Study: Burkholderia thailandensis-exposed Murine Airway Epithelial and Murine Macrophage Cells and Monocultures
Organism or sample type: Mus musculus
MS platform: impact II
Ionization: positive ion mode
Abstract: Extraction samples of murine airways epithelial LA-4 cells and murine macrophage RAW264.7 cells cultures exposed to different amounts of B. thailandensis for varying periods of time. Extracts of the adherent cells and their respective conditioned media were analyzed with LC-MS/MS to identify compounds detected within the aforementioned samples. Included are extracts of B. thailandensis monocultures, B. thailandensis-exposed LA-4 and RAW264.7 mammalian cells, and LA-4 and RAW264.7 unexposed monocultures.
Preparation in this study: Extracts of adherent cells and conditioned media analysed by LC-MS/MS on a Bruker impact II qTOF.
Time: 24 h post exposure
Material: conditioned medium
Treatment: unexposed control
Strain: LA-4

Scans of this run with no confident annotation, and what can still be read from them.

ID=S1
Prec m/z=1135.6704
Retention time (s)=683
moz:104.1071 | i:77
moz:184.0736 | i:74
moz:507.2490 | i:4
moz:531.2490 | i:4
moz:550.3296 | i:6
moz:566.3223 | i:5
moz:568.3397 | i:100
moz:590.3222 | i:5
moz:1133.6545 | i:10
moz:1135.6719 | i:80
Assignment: Peaks explained: 184.0736 C5H15NO4P+, 104.1071 C5H14NO+. Ion formula C60H101N2O14P2+; adduct and structure open. Confidence 0.91.

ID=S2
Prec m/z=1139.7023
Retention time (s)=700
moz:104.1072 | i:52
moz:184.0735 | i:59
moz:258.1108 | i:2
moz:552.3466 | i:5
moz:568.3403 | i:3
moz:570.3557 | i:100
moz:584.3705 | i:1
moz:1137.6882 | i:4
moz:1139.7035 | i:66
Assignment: Fragment formulas: 184.0735 C5H15NO4P+, 104.1072 C5H14NO+. Ion formula probably C60H105N2O14P2+. Confidence 0.73.

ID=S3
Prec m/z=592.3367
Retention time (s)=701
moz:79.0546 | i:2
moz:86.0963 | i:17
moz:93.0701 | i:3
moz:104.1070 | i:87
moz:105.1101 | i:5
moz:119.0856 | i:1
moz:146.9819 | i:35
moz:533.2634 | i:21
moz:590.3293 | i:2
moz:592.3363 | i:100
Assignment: Assigned ions: 533.2634 C27H43NaO7P+, 146.9819 C2H5NaO4P+, 104.1070 C5H14NO+. Probably LPC 22:5, C30H52NO7P, as [M+Na]+. Confidence 0.88.

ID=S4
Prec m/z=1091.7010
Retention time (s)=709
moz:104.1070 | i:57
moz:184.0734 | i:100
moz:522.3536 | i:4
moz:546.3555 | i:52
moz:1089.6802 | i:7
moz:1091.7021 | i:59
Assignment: Main product ions: 184.0734 C5H15NO4P+, 104.1070 C5H14NO+. Ion formula probably C56H105N2O14P2+. Confidence 0.62.

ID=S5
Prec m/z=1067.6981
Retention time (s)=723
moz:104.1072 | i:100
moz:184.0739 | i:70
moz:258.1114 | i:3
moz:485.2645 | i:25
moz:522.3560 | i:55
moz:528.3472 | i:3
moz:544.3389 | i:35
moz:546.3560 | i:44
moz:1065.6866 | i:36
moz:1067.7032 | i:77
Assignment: A weak lead: LPC 19:2, C27H52NO7P, [2M+H]+. Another ion of the same compound would help confirm this. Confidence 0.72.

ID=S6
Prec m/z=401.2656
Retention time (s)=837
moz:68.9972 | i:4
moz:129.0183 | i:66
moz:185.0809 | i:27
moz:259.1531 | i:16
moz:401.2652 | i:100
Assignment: Ion formula probably C23H38NaO4+. Confidence 0.64.

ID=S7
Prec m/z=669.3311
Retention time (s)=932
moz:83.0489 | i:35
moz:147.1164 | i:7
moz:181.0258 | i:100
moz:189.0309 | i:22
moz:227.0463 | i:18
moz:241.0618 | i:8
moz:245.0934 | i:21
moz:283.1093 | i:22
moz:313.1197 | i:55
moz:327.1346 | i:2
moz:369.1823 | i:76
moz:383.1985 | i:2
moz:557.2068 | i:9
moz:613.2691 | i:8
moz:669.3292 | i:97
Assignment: C34H55O9P2+; most likely C34H54O9P2 as [M+H]+. No structure assigned. This scan alone may not settle the call. Confidence 0.79.
Ranked candidates for C34H54O9P2 [M+H]+: 0.15 COP(=O)(OCC1(CO)COP(=O)(Oc2ccc(C(C)(C)C)cc2C(C)(C)C)OC1)Oc1ccc(C(C)(C)C)cc1C(C)(C)C (in silico); 0.85 not listed

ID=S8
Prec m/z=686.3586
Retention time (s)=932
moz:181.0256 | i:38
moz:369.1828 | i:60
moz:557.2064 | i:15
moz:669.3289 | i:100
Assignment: C34H58NO9P2+; most likely C34H54O9P2 as [M+NH4]+. No structure assigned. This scan alone may not settle the call. Confidence 0.73.

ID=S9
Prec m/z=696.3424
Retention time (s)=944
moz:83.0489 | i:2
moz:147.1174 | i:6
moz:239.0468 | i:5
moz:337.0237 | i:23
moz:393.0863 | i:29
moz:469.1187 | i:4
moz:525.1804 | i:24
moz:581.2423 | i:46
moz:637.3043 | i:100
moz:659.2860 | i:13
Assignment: Candidate ion formulas, none certain: C44H46N3O5+ (87% of fragment height). Low-mass fragments fit 147.1174 C11H15+.

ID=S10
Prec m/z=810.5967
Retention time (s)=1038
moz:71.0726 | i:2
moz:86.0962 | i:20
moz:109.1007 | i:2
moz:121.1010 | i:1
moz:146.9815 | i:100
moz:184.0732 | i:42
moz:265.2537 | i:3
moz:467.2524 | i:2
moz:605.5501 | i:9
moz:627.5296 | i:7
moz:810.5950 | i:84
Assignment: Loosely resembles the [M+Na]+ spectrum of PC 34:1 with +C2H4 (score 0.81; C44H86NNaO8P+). Low-mass fragments fit 86.0962 C5H12N+.

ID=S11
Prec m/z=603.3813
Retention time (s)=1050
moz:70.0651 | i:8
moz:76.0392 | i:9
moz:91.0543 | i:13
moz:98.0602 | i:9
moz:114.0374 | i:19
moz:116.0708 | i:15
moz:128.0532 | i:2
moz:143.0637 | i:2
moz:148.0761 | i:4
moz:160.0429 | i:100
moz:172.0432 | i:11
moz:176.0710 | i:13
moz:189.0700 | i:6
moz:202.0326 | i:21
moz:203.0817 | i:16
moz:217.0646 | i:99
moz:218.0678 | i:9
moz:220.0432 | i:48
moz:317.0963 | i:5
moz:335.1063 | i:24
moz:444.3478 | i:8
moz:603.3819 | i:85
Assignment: Ion formula probably C34H55N2O5S+. Confidence 0.54.

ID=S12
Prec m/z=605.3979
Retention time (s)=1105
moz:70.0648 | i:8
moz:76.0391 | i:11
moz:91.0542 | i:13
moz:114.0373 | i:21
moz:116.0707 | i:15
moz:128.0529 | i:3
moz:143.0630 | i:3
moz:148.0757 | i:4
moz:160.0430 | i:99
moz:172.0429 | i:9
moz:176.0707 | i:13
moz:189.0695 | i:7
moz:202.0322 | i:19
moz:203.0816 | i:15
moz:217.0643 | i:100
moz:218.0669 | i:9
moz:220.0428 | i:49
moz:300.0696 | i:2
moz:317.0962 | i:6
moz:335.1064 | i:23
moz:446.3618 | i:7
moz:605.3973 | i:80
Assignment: Fragment formulas: 335.1064 C16H19N2O4S+, 220.0428 C11H10NO2S+, 202.0322 C11H8NOS+, 114.0373 C5H8NS+. C34H57N2O5S+; most likely C34H56N2O5S as [M+H]+. No structure assigned. Confidence 0.86.
Ranked candidates for C34H56N2O5S [M+H]+: 0.21 CCCCCCCCCCCCCCCCCCOC(=O)C(NC(=O)Cc1ccccc1)C1NC(C(=O)O)C(C)(C)S1 (in silico); 0.79 not listed

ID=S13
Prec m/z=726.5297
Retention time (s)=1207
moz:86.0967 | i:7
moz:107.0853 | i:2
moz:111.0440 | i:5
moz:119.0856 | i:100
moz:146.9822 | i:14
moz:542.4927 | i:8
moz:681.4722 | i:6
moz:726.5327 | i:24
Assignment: Low-mass fragments fit 119.0856 C9H11+, 111.0440 C6H7O2+, 86.0967 C5H12N+.

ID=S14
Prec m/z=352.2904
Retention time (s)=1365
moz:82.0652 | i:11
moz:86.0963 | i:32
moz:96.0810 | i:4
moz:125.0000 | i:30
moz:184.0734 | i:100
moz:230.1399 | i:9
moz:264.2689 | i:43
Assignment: Low-mass fragments fit 86.0963 C5H12N+, 82.0652 C5H8N+.
